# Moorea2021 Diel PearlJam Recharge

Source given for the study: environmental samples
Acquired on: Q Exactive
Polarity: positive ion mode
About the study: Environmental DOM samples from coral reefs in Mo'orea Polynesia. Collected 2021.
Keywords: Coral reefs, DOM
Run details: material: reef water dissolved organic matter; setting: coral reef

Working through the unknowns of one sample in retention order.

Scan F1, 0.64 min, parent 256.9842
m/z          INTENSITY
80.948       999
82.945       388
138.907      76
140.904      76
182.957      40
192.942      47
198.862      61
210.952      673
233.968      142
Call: Reads as inorganic or metal-containing ion.

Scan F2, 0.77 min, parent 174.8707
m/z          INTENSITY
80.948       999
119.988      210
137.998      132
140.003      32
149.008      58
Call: Reads as inorganic or metal-containing ion.

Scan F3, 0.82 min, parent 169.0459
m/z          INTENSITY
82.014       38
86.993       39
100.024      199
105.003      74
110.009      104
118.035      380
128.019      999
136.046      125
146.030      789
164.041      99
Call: Likely magnesium adduct ion: MgC5H9N2O3+.

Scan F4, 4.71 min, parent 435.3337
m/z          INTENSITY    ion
83.086       95           C6H11+
100.076      37           C5H10NO+
100.112      511          C6H14N+
110.060      39           C6H8NO+
111.044      82           C6H7O2+
127.087      71           C6H11N2O+
128.071      103          C6H10NO2+
139.087      128          C7H11N2O+
140.070      41           C7H10NO2+
182.154      379          C11H20NO+
209.165      728          C12H21N2O+
210.149      822          C12H20NO2+
226.192      423          C12H24N3O+
228.160      58           C12H22NO3+
335.244      48           C18H31N4O2+
336.229      376          C18H30N3O3+ loss of C6H13N
417.321      59
435.334      999          C24H43N4O3+ (precursor)
Call: C24H43N4O3+; most likely C24H42N4O3 as [M+H]+. No structure assigned.

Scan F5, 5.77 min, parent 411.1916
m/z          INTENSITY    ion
89.107       63           C4H13N2+
145.029      240          C9H5O2+
147.044      372          C9H7O2+ coumaroyl acylium
177.055      999          C10H9O3+ feruloyl acylium
218.118      63           C13H16NO2+ (piece *CCCCNC(=O)C=Cc1ccc(O)cc1)
235.144      353          C13H19N2O2+ (piece *NCCCCNC(=O)C=Cc1ccc(O)cc1)
248.128      43           C14H18NO3+ (piece *CCCCNC(=O)C=Cc1ccc(O)c(OC)c1)
265.155      292          C14H21N2O3+
411.195      34           C23H27N2O5+ (precursor)
Call: [M+H]+ of C23H26N2O5, probably COc1cc(C=CC(=O)NCCCCNC(=O)C=Cc2ccc(O)cc2)ccc1O. Class: Cinnamic acids and derivatives.
Structure candidates for C23H26N2O5 [M+H]+, most likely first: COc1cc(C=CC(=O)NCCCCNC(=O)C=Cc2ccc(O)cc2)ccc1O: 73% | Coumaroyl feruloylputrescine, COc1cc(C=CC(=O)N(CCCCN)C(=O)C=Cc2ccc(O)cc2)ccc1O: 4% | not listed: 23%

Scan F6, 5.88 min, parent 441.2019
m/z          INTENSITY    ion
100.112      184          C6H14N+
128.071      135          C6H10NO2+
145.029      232          C9H5O2+
170.154      372          C10H20NO+
177.055      999          C10H9O3+
182.154      164          C11H20NO+
198.149      807          C11H20NO2+
209.165      163          C12H21N2O+
210.149      813          C12H20NO2+
227.176      127          C12H23N2O2+
244.202      263
265.155      335          C14H21N2O3+
297.254      186
314.280      192
336.228      115
337.212      191
354.239      144
424.318      418
Call: Tentatively Diferuloyl putrescine, COc1cc(C=CC(=O)NCCCCNC(=O)C=Cc2ccc(O)c(OC)c2)ccc1O or a related isomer (C24H28N2O6, [M+H]+).
Structure candidates for C24H28N2O6 [M+H]+, most likely first: Diferuloyl putrescine, COc1cc(C=CC(=O)NCCCCNC(=O)C=Cc2ccc(O)c(OC)c2)ccc1O: 43% | not listed: 57%

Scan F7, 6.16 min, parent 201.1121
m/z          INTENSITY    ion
81.070       159          C6H9+
85.029       85           C4H5O2+
95.086       303          C7H11+
99.044       56           C5H7O2+
99.081       33
105.070      38
113.096      999          C7H13O+ loss of C3H4O3
123.081      222          C8H11O+ loss of C2H6O3
128.143      54
141.091      529          C8H13O2+ loss of C2H4O2
Call: C10H17O4+; most likely C10H16O4 as [M+H]+. No structure assigned.

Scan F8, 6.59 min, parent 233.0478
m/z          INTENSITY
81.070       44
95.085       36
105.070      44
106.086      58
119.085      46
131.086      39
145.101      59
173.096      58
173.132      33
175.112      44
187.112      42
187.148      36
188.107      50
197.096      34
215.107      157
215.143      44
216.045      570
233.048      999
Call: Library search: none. No confident formula. Low-mass fragments fit 105.070 C8H9+, 95.085 C7H11+, 81.070 C6H9+.
